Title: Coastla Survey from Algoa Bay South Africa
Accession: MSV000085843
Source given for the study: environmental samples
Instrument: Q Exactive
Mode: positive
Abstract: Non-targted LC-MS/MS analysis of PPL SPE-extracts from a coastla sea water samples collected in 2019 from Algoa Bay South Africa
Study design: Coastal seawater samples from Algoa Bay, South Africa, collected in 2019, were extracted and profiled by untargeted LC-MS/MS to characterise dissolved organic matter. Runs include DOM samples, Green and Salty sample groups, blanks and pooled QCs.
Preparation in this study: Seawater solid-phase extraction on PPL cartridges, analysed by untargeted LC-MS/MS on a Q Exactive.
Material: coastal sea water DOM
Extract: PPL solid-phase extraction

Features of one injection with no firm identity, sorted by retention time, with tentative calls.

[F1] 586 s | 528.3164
79.0548 28 C6H7+
81.0705 33 C6H9+
91.0547 36 C7H7+
93.0703 41 C7H9+
95.0859 35 C7H11+
105.0702 44 C8H9+
107.0858 28 C8H11+
109.1014 21 C8H13+
117.0701 30 C9H9+
119.0857 51 C9H11+
121.1013 34 C9H13+
131.0856 56 C10H11+
133.1012 52 C10H13+
135.1168 24 C10H15+
145.1011 54 C11H13+
147.1167 29 C11H15+
159.1168 47 C12H15+
161.1324 26 C12H17+
169.1011 28 C13H13+
173.1324 55 C13H17+
175.1481 26 C13H19+
183.1168 27 C14H15+
197.1324 25 C15H17+
213.1637 32 C16H21+
215.1793 100 C16H23+
229.1948 40 C17H25+
239.1792 55 C18H23+
257.1897 49 C18H25O+
Interpretation: Tentative composition C27H46NO9+.

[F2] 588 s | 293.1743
81.0704 7 C6H9+
95.0859 9 C7H11+ (loss of C10H14O4)
107.0858 10 C8H11+ (loss of C9H14O4)
109.1013 7 C8H13+ (loss of C9H12O4)
121.1013 10 C9H13+ (loss of C8H12O4)
123.0805 6 C8H11O+ (loss of C9H14O3)
131.0856 7 C10H11+ (loss of C7H14O4)
133.1011 7 C10H13+ (loss of C7H12O4)
135.1169 8 C10H15+ (loss of C7H10O4)
145.1014 8 C11H13+ (loss of C6H12O4)
147.1168 8 C11H15+ (loss of C6H10O4)
149.0962 7 C10H13O+ (loss of C7H12O3)
159.1163 8 C12H15+ (loss of C5H10O4)
163.1115 12 C11H15O+ (loss of C6H10O3)
179.1066 17 C11H15O2+ (loss of C6H10O2)
191.1065 28 C12H15O2+ (loss of C5H10O2)
193.1221 27 C12H17O2+ (loss of C5H8O2)
219.1013 16 C13H15O3+ (loss of C4H10O)
219.1744 19 C15H23O+ (loss of C2H2O3)
229.1586 8 C16H21O+ (loss of CH2O2 + H2O)
233.1535 7 C15H21O2+ (loss of C2H4O2)
237.1113 10
247.1691 100 C16H23O2+ (loss of CH2O2)
247.2055 12
257.1541 11 C17H21O2+ (loss of 2 H2O)
275.1652 89 C17H23O3+ (loss of H2O)
275.2014 78
293.1758 60 C17H25O4+ precursor
Interpretation: Ion C17H25O4+, likely [M+H]+ of C17H24O4; structure open.

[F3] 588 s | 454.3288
86.0970 11 C5H12N+
104.1074 100 C5H14NO+
125.0000 7 C2H6O4P+
184.0733 13 C5H15NO4P+
299.2578 5 C18H35O3+ (loss of C4H14NO3P)
454.3296 18 C22H49NO6P+ precursor
Interpretation: Probably LPC O-14:0, C22H48NO6P, as [M+H]+.

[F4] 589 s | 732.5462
81.0704 2
86.0971 2
87.0446 3
89.0600 1
91.0541 1
95.0857 1
97.0651 5 C6H9O+
99.0809 8 C6H11O+
101.0602 1
101.0966 4 C6H13O+
107.0861 1
112.9520 2
115.0755 21 C6H11O2+
117.0912 100 C6H13O2+
124.9997 1
145.1001 1
157.1213 2
162.9554 1
175.1329 40 C9H19O3+
184.0733 14 C9H12O4+•
185.0757 1
233.1744 15 C12H25O4+
285.2429 2
291.2160 3
525.4185 1
Interpretation: [M+NH4]+ of C36H74O13, probably PPG (12), CC(O)COC(C)COC(C)COC(C)COC(C)COC(C)COC(C)COC(C)COC(C)COC(C)COC(C)COC(C)CO.
Possible structures for C36H74O13 [M+NH4]+ (probability): PPG (12), CC(O)COC(C)COC(C)COC(C)COC(C)COC(C)COC(C)COC(C)COC(C)COC(C)COC(C)COC(C)CO, p=0.88; something else, p=0.12

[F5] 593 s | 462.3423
86.0970 4
104.1073 100 C5H14NO+
132.1019 21 C6H14NO2+
240.1496 1
462.3423 89 C24H48NO7+ precursor
Interpretation: [M+H]+ of C24H47NO7; a weak lead is LDGCC 14:0, CCCCCCCCCCCCCC(=O)OCC(O)COC(OCC[N+](C)(C)C)C(=O)[O-] or something close to it.
Possible structures for C24H47NO7 [M+H]+ (probability): LDGCC 14:0, CCCCCCCCCCCCCC(=O)OCC(O)COC(OCC[N+](C)(C)C)C(=O)[O-], p=0.63; something else, p=0.37

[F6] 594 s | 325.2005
81.0705 15 C6H9+
95.0860 20 C7H11+
107.0862 13 C8H11+
109.0654 11 C7H9O+
109.1016 18 C8H13+
121.1013 13 C9H13+
133.1012 9 C10H13+ (loss of C8H16O5)
139.0754 10 C8H11O2+ (loss of C10H18O3)
149.0962 20 C10H13O+ (loss of C8H16O4)
149.1324 12 C11H17+ (loss of C7H12O5)
159.0803 8 C11H11O+ (loss of C7H18O4)
163.1116 10 C11H15O+ (loss of C7H14O4)
173.0961 16 C12H13O+ (loss of C6H16O4)
191.1065 23 C12H15O2+ (loss of C6H14O3)
195.1380 43 C12H19O2+ (loss of C6H10O3)
201.0914 19
207.1374 22
209.1168 18
219.1014 21
229.1586 11 C16H21O+ (loss of C2H8O4)
233.1537 8 C15H21O2+ (loss of C3H8O3)
237.1112 23
247.1686 23
251.1256 13
269.1373 22
275.1640 100 C17H23O3+ (loss of CH6O2)
279.1955 22 C17H27O3+ (loss of CH2O2)
293.1738 30
Interpretation: Ion C18H29O5+, likely [M+H]+ of C18H28O5; structure open.

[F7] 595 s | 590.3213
79.0548 9 C6H7+
81.0705 7 C6H9+
86.0970 45 C5H12N+
91.0547 11 C7H7+
93.0703 10 C7H9+
95.0495 2
95.0860 6 C7H11+
104.1073 26 C5H14NO+
105.0702 6 C8H9+
107.0858 4 C8H11+
109.1016 2
117.0701 5 C9H9+
119.0858 6 C9H11+
121.1012 2
129.0700 2
131.0857 5 C10H11+
133.1012 4 C10H13+
143.0858 2
145.1012 3
146.9817 100 C2H5NaO4P+
147.1169 2
157.1004 1
159.1171 2
176.0920 2
385.2735 15
407.2555 35
531.2482 76 C27H41NaO7P+ (loss of C3H9N)
590.3187 17 C30H50NNaO7P+ precursor
Interpretation: Tentatively the lipid LPC 22:6 (C30H50NO7P, [M+Na]+).

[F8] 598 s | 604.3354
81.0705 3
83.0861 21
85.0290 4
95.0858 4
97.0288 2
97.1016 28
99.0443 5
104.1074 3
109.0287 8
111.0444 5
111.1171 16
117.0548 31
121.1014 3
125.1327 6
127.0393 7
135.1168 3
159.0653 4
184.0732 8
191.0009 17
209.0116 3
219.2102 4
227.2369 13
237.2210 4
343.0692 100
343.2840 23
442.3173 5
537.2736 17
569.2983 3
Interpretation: Fragments with one fitting formula: 127.0393 C6H7O3+, 125.1327 C9H17+, 117.0548 C5H9O3+, 111.1171 C8H15+, 111.0444 C6H7O2+, 109.0287 C6H5O2+, 99.0443 C5H7O2+, 97.1016 C7H13+, 83.0861 C6H11+.
